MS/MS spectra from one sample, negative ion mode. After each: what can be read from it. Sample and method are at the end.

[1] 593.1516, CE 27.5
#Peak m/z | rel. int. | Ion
59.0125 | 12 | 
71.0125 | 8 | 
85.0282 | 2 | 
88.9868 | 3 | 
89.0232 | 8 | 
99.0077 | 2 | 
101.0233 | 5 | 
107.0126 | 3 | 
113.0233 | 5 | 
119.0340 | 3 | 
133.0283 | 2 | 
135.0441 | 19 | 
151.0026 | 4 | 
161.0237 | 5 | C9H5O3-
163.0028 | 2 | 
179.0342 | 38 | C9H7O4-
179.0547 | 3 | 
185.0603 | 2 | 
187.0393 | 3 | 
211.0393 | 3 | 
227.0345 | 34 | C13H7O4-
228.0390 | 2 | 
229.0501 | 12 | C13H9O4-
251.1279 | 5 | 
255.0297 | 56 | 
256.0348 | 8 | 
257.0452 | 6 | C14H9O5-
269.0458 | 4 | 
270.0494 | 2 | 
271.0513 | 3 | 
284.0326 | 59 | C15H8O6-•
285.0402 | 93 | C15H9O6-
286.0438 | 7 | 
431.1912 | 4 | 
487.1462 | 2 | 
593.1511 | 100 | precursor
ID: [M-H]- of C27H30O15; a weak lead is kaempferol-3-O-rutinoside, CC1OC(OCC2OC(Oc3c(-c4ccc(O)cc4)oc4cc(O)cc(O)c4c3=O)C(O)C(O)C2O)C(O)C(O)C1O or something close to it. Class: Flavonoids. Confidence 0.64.
Chance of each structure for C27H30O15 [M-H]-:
  kaempferol-3-O-rutinoside, CC1OC(OCC2OC(Oc3c(-c4ccc(O)cc4)oc4cc(O)cc(O)c4c3=O)C(O)C(O)C2O)C(O)C(O)C1O (0.64)
  Kaempferol-3-O-glucoside-3''-rhamnoside, CC1OC(OC2C(O)C(CO)OC(Oc3c(-c4ccc(O)cc4)oc4cc(O)cc(O)c4c3=O)C2O)C(O)C(O)C1O (0.03)
  Kaempferol-7-O-neohesperidoside, CC1OC(OC2C(Oc3c(-c4ccc(O)cc4)oc4cc(O)cc(O)c4c3=O)OC(CO)C(O)C2O)C(O)C(O)C1O (0.03)
  other (0.30)

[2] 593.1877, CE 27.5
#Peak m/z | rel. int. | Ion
59.0125 | 100 | 
71.0125 | 3 | 
88.9868 | 10 | 
89.0231 | 2 | 
99.0440 | 2 | 
101.0229 | 2 | 
133.0285 | 2 | 
134.0364 | 4 | 
135.0441 | 2 | 
148.0155 | 4 | 
149.0601 | 3 | 
161.0233 | 4 | 
163.0392 | 3 | 
188.0476 | 3 | 
207.1384 | 3 | 
251.1288 | 4 | C14H19O4-
269.1394 | 3 | 
296.0688 | 9 | 
311.0923 | 13 | C18H15O5-
326.0802 | 2 | 
341.1024 | 7 | C19H17O6-
356.0897 | 13 | C19H16O7-•
371.1133 | 81 | C20H19O7-
372.1166 | 9 | 
ID: Ion C28H33O14-, likely [M-H]- of C28H34O14; structure open. Confidence 0.71.

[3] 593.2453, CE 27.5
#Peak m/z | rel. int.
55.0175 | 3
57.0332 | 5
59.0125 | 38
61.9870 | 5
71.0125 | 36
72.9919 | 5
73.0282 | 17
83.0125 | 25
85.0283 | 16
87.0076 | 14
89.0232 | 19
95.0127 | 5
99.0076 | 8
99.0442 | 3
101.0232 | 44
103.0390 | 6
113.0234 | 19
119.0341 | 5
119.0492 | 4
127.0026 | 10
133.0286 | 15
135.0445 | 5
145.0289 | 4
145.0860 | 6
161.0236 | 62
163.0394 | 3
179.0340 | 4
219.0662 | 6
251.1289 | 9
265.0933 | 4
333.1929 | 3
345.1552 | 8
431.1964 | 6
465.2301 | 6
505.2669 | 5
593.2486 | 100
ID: Tentative formulas, best first: C27H37N4O11- (score 0.11, explains 97%). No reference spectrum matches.

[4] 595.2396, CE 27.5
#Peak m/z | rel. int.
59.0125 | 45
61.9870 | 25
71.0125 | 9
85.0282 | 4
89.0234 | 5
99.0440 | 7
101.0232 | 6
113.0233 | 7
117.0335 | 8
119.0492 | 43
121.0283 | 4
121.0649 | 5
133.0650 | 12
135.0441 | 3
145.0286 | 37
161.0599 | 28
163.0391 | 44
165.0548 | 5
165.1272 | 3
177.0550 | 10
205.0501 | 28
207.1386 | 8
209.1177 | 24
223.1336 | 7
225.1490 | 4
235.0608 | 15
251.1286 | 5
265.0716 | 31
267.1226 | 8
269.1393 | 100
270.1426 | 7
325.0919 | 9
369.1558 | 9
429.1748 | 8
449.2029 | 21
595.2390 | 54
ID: The ion is C29H39O13-.

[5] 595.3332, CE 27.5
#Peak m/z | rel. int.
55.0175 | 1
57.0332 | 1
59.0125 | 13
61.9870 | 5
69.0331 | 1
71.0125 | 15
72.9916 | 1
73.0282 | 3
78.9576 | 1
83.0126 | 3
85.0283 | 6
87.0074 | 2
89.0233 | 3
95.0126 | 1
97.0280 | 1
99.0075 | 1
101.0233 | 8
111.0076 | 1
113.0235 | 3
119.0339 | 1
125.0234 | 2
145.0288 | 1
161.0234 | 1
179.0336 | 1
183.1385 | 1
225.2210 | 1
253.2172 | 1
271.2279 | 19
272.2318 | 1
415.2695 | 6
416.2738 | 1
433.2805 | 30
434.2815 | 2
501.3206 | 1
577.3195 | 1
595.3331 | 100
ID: Losses from the precursor: C6H10O5 to 433.2805, C6H12O6 to 415.2695, C12H20O10 to 271.2279. No formula scored well. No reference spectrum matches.

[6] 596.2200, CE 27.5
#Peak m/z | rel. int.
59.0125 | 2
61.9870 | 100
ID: Ion formula probably C31H36Cl2N5O3-.

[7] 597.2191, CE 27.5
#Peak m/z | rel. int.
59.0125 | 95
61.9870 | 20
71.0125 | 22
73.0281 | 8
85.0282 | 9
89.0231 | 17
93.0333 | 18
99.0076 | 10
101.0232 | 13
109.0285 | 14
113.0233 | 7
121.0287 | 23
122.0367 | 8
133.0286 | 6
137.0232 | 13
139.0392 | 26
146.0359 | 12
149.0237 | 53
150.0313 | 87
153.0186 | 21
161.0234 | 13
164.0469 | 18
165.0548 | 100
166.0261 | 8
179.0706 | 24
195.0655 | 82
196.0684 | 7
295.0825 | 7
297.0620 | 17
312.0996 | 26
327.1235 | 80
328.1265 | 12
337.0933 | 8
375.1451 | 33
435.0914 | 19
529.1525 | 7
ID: Low-mass fragments fit 166.0261 C6H4N3O3-, 150.0313 C6H4N3O2-. No formula scored well. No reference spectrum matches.

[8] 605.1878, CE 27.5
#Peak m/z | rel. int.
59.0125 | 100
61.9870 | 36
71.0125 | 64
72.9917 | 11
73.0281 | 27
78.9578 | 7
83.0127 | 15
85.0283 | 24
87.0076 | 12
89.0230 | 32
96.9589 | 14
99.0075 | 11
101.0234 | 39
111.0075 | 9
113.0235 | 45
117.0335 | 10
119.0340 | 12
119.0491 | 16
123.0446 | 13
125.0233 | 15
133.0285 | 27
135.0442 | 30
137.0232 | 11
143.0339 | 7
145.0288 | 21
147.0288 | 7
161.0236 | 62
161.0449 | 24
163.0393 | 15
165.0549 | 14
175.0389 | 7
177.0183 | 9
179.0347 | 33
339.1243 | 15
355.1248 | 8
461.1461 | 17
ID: Tentative formulas, best first: C30H29N4O10- (score 0.08, explains 86%). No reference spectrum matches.

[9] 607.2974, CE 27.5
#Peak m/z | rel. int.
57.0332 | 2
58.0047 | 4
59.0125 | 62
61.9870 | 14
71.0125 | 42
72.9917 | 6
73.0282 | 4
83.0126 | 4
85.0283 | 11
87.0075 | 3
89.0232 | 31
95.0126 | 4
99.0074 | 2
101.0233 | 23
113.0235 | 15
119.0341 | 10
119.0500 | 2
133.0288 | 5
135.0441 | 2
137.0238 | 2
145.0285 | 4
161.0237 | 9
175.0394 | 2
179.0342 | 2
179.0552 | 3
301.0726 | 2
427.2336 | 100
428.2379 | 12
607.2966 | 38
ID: Tentative formulas, best first: C29H43N4O10- (score 0.11, explains 88%). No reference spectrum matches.

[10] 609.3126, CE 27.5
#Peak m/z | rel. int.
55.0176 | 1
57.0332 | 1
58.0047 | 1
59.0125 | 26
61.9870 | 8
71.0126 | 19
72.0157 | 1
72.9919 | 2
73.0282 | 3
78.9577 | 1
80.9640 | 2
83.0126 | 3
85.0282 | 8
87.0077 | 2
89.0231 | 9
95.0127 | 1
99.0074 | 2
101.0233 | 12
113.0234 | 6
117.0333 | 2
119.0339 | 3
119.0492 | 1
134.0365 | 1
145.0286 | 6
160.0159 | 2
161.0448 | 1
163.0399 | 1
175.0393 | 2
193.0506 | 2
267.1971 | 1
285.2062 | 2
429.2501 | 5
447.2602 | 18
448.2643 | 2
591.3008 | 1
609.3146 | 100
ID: Losses from the precursor: C6H10O5 to 447.2602, C6H12O6 to 429.2501. Tentative formulas, best first: C29H45N4O10- (score 0.10, explains 88%). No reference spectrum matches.

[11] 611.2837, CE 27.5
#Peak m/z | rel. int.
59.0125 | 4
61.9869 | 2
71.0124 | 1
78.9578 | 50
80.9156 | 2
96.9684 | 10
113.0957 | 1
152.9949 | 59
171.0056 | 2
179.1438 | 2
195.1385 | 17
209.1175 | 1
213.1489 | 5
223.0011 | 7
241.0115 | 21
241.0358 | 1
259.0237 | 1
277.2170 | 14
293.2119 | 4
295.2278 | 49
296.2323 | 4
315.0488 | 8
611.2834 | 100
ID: The ion is C27H48O13P-.

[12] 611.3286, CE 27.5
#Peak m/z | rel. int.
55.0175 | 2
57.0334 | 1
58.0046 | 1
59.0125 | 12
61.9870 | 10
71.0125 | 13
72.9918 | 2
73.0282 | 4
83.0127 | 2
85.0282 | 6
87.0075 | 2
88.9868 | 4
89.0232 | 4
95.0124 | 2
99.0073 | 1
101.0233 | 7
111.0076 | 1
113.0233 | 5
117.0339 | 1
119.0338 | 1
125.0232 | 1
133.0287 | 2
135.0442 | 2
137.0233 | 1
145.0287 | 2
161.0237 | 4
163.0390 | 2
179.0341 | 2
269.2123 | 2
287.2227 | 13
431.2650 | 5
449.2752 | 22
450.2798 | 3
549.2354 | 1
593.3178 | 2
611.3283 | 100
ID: Losses from the precursor: C6H12O6 to 431.2650, C12H20O10 to 287.2227. No formula scored well. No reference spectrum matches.

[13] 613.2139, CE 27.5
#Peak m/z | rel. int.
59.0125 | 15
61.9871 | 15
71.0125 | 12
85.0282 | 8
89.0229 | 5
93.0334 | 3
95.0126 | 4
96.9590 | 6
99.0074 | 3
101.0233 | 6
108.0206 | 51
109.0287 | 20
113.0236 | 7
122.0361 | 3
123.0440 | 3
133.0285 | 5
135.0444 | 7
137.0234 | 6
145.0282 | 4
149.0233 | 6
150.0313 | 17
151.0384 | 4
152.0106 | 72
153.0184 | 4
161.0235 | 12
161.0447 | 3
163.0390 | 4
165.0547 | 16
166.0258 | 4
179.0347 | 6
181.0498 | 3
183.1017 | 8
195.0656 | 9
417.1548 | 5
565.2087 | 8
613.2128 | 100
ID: Low-mass fragments fit 166.0258 C6H4N3O3-, 150.0313 C6H4N3O2-, 108.0206 C4H2N3O-. No formula scored well. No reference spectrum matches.

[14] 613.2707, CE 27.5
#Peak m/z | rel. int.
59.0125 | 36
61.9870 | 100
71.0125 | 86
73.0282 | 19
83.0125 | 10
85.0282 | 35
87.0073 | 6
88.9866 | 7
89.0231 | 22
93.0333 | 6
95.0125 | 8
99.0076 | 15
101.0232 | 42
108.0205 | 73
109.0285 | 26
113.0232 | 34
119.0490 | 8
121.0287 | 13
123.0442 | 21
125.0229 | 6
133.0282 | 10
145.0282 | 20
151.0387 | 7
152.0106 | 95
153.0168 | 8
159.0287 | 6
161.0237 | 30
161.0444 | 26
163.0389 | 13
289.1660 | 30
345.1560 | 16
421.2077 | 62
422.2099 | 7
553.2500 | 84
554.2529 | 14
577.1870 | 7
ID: Ion formula probably C26H45O16-.

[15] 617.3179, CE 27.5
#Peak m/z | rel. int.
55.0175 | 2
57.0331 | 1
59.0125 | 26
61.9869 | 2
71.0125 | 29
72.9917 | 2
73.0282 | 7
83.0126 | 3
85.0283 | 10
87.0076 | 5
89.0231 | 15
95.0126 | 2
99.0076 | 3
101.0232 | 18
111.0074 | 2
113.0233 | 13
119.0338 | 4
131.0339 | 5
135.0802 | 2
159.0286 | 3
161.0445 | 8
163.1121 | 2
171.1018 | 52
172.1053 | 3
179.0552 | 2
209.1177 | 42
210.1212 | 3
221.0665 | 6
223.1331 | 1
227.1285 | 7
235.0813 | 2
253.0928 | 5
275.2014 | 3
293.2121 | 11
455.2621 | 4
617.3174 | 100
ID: Losses from the precursor: C12H20O10 to 293.2121. Tentative formulas, best first: C31H45N4O9- (score 0.20, explains 94%). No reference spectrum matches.

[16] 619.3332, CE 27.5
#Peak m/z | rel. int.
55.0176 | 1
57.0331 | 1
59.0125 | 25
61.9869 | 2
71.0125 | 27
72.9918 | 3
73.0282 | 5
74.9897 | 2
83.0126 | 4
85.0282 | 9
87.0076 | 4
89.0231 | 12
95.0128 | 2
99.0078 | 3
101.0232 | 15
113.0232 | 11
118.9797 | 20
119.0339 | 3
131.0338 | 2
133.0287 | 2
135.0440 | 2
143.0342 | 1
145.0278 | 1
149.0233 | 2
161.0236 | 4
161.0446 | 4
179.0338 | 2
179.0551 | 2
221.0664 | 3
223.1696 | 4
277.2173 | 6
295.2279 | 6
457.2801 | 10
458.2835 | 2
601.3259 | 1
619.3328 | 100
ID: Losses from the precursor: C6H10O5 to 457.2801, C12H20O10 to 295.2279. No formula scored well. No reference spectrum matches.

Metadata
Source given for the study: Catalpa ovata
Instrument: Q Exactive
Dataset: Reference metabolome of Catalpa ovata, several tissues, redundant spectra removed
